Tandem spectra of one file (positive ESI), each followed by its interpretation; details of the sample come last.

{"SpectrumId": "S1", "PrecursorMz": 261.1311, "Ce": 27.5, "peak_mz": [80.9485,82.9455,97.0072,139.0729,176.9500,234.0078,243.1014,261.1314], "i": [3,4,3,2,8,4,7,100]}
Ion formula C10H22NaO6+; adduct and structure open. This scan alone may not settle the call. The spectrum may be mixed. Retention 57 s.

{"SpectrumId": "S2", "PrecursorMz": 313.1435, "PrecursorCharge": "1+", "Ce": 27.5, "peak_mz": [57.0708,59.0500,65.9787,65.9805,78.0741,80.9486,91.0549,97.0054,97.0087,119.8789,138.9068,149.0236,159.0211,191.0713,196.8656,209.0813,215.0834,219.0781,226.9679,236.1559,271.0795,273.0439,303.0203,313.1443], "i": [2,2,2,19,2,49,100,3,4,1,7,29,4,3,6,4,5,2,2,1,2,2,2,3], "ion": ["","","","","","","C7H7+","","","","","C8H5O3+","","","","C11H13O4+","","","","","","","","C19H21O4+ precursor"]}
[M+H]+ of C19H20O4; a weak lead is Benzyl butyl phthalate, CCCCOC(=O)c1ccccc1C(=O)OCc1ccccc1 or something close to it. Class: Benzene and substituted derivatives. Confidence 0.60. The spectrum may be mixed. Retention 59 s.
Possible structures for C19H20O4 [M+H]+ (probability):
  Benzyl butyl phthalate, CCCCOC(=O)c1ccccc1C(=O)OCc1ccccc1: 39%
  other: 61%

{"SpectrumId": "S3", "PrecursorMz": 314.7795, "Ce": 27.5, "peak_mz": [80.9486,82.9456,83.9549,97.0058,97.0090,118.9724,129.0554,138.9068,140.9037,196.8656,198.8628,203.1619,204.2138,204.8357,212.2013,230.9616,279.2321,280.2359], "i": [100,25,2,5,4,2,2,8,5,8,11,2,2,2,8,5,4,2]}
Reads as inorganic or metal-containing ion. Confidence 0.80. The spectrum may be mixed. Retention 59 s.

{"SpectrumId": "S4", "PrecursorMz": 321.1311, "PrecursorCharge": "1+", "Ce": 27.5, "peak_mz": [59.0500,69.0706,80.9486,82.9455,83.0861,85.0655,93.0704,95.0861,97.0061,97.0087,99.0446,105.0701,109.0652,119.0860,121.1017,125.0601,133.1015,135.1171,141.0913,147.1172,149.1327,151.1122,159.1173,161.1327,175.1484,184.1687,191.1441,197.0943,200.8020,245.8245,246.2830,248.1033,259.1669,303.2326,306.1234,321.1314], "i": [1,2,2,2,2,2,4,2,2,2,2,2,2,1,1,1,4,3,1,2,2,2,1,2,8,1,1,1,1,1,1,2,3,2,1,100], "ion": ["C3H7O+","C5H9+","","","C6H11+","C5H9O+","C7H9+","C7H11+","C3H6KO+","","C5H7O2+","C8H9+","C7H9O+","C9H11+","C9H13+","C7H9O2+","C10H13+","C10H15+","C8H13O2+","C11H15+","C11H17+","C10H15O+","C12H15+","C12H17+","","","","C9H18KO2+","","","","","","","","C12H26KO7+ precursor"]}
Ion formula probably C12H26KO7+. Another ion of the same compound would help confirm this. Confidence 0.86. The spectrum may be mixed. Retention 60 s.

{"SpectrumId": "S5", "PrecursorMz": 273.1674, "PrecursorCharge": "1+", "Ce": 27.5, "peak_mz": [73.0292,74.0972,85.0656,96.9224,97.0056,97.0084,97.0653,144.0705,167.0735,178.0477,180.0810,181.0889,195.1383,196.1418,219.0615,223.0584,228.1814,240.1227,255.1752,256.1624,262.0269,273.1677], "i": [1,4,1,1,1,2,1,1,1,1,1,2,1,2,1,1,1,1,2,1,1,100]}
Ion formula C12H26NaO5+; adduct and structure open. Another ion of the same compound would help confirm this. Retention 60 s.

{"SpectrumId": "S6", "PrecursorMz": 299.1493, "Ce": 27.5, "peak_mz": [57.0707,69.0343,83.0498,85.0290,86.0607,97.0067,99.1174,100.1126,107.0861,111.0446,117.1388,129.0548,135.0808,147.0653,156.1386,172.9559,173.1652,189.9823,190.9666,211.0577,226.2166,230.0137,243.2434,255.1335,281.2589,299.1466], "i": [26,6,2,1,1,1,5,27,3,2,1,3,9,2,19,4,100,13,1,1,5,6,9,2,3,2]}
Ion formula C15H23O6+; adduct and structure open. This scan alone may not settle the call. Much of the strong signal is not assigned to this ion. The spectrum may be mixed. Retention 62 s.

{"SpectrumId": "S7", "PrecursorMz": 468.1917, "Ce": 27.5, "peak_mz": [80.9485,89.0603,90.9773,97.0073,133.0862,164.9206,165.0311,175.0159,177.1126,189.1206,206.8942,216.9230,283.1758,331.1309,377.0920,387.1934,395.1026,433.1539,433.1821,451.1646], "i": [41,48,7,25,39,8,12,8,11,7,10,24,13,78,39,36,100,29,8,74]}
Neutral losses: NH3 to 451.1646. Fragments with one fitting formula: 133.0862 C6H13O3+, 89.0603 C4H9O2+. Often a marker: 133.0862 (polyethylene glycol unit), 89.0603 (polyethylene glycol unit); isomers are possible. Retention 63 s.

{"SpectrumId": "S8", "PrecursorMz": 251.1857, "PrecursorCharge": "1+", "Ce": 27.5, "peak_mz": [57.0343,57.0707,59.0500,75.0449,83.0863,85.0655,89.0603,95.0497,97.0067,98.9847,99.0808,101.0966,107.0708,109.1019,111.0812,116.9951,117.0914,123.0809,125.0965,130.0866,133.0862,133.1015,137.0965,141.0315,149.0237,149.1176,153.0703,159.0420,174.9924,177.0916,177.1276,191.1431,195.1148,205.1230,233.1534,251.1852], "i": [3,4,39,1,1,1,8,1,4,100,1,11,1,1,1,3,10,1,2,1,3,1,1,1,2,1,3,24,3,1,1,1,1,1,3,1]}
C12H27O5+; most likely C12H26O5 as [M+H]+. No structure assigned. Much of the strong signal is not assigned to this ion. The spectrum may be mixed. Retention 63 s.

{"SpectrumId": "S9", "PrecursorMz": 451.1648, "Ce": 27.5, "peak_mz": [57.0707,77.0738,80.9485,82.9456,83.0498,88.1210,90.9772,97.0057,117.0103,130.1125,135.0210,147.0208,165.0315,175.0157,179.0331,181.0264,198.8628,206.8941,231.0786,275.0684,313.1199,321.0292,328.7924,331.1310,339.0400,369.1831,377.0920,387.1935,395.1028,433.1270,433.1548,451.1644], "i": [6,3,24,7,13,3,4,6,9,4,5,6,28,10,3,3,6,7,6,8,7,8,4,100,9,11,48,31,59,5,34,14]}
Neutral losses: H2O to 433.1548, C4H8 to 395.1028. Ranked ion formulas (unconfirmed): C19H33O8P2+ 0.82. The first would be C19H32O8P2 as [M+H]+. Under C19H33O8P2+: fragment formulas: 433.1548 C19H31O7P2+, 395.1028 C15H25O8P2+, 377.0920 C15H23O7P2+, 369.1831 C19H30O5P+, 339.0400 C11H17O8P2+, 321.0292 C11H15O7P2+, 313.1199 C15H22O5P+, 231.0786 C10H16O4P+, 175.0157 C6H8O4P+, 165.0315 C5H10O4P+, 147.0208 C5H8O3P+, 135.0210 C4H8O3P+, 97.0057 CH6O3P+, 83.0498 C5H7O+, 57.0707 C4H9+. Retention 65 s.

{"SpectrumId": "S10", "PrecursorMz": 452.3220, "Ce": 27.5, "peak_mz": [53.0795,57.0707,80.9486,82.9457,89.0604,97.0064,98.9193,101.0966,107.0707,111.0445,133.0862,145.1226,149.1175,155.0706,157.0864,163.1331,173.0812,196.8658,198.8635,217.1076,239.1490,255.1592,256.8224,258.8179,261.1340,268.9079,273.1700,317.1962,332.1341], "i": [5,12,31,9,92,18,5,13,18,7,39,94,11,86,11,100,11,5,6,37,20,11,6,10,13,6,7,46,17], "ion": ["","C4H9+ (piece *CCCC)","","","C4H9O2+","","","C6H13O+ (piece *CCOCCCC)","C4H11O3+","C6H7O2+","C6H13O3+","C8H17O2+ (piece *CCOCCOCCCC)","C7H17O3+","C8H11O3+","C8H13O3+","C8H19O3+ (piece *OCCOCCOCCCC)","C8H13O4+","","","C10H17O5+","C10H23O6+","","","","","","","",""]}
[M+NH4]+ of C22H42O8, probably Bis[2-(2-butoxyethoxy)ethyl] hexandioate, CCCCOCCOCCOC(=O)CCCCC(=O)OCCOCCOCCCC. Confidence 0.71. Retention 69 s.
Possible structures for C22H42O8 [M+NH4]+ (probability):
  Bis[2-(2-butoxyethoxy)ethyl] hexandioate, CCCCOCCOCCOC(=O)CCCCC(=O)OCCOCCOCCCC: 71%
  other: 29%

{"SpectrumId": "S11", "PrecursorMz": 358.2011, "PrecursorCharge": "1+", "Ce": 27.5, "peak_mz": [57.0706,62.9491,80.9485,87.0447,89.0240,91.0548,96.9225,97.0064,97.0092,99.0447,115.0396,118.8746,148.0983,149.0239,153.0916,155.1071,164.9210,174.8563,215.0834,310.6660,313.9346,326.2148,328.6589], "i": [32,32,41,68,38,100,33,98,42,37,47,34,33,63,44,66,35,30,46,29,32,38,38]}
Ion formula probably C21H28NO4+. This scan alone may not settle the call. Much of the strong signal is not assigned to this ion. Retention 70 s.

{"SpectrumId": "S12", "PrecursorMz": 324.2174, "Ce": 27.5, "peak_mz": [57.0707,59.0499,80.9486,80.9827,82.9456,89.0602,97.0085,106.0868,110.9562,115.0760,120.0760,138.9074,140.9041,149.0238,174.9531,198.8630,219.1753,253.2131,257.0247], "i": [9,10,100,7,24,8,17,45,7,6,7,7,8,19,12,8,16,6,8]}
Ion formula probably C18H30NO4+. Much of the strong signal is not assigned to this ion. Retention 70 s.

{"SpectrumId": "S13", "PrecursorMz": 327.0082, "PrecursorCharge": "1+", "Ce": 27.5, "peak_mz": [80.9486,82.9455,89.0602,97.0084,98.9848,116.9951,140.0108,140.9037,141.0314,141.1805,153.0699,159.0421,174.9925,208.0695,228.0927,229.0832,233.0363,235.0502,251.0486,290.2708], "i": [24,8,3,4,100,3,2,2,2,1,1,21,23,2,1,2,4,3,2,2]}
Ion formula probably C9H19Cl3O4P+. Retention 75 s.

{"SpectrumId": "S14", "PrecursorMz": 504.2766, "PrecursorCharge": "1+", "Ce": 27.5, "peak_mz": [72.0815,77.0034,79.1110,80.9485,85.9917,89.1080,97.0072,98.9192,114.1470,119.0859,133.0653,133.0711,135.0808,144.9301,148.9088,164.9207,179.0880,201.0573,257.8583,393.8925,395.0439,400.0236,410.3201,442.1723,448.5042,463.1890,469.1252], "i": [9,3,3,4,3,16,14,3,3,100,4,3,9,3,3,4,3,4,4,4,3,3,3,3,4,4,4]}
Fragments with one fitting formula: 135.0808 C9H11O+, 119.0859 C9H11+, 89.1080 C4H13N2+. Retention 75 s.

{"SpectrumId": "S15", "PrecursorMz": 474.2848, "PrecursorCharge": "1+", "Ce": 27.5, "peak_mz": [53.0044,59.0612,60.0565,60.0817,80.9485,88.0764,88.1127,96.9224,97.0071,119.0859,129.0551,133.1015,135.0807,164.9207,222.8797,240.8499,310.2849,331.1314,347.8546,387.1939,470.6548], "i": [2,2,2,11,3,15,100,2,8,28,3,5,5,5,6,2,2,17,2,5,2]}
Fragments with one fitting formula: 133.1015 C10H13+, 119.0859 C9H11+, 88.1127 C5H14N+. The spectrum may be mixed. Retention 76 s.

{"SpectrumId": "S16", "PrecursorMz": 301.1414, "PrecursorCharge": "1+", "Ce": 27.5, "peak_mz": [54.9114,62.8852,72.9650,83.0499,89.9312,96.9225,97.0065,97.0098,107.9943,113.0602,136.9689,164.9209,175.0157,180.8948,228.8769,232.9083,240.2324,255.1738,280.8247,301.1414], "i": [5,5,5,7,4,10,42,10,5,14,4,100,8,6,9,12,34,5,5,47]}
Ion formula probably C16H22NaO4+. This scan alone may not settle the call. Much of the strong signal is not assigned to this ion. Retention 77 s.

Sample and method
Organism: Homo sapiens
Acquired on: Thermo Q Exactive Orbitrap
Preparation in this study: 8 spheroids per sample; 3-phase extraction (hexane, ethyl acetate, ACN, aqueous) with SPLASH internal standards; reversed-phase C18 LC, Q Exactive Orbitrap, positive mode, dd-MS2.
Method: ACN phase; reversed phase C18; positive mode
Strain: TERT-hWA
Time: day 0
Extract: ACN phase
Treatment: adipogenic differentiation cocktail
Material: Adipocyte spheroids
Dataset: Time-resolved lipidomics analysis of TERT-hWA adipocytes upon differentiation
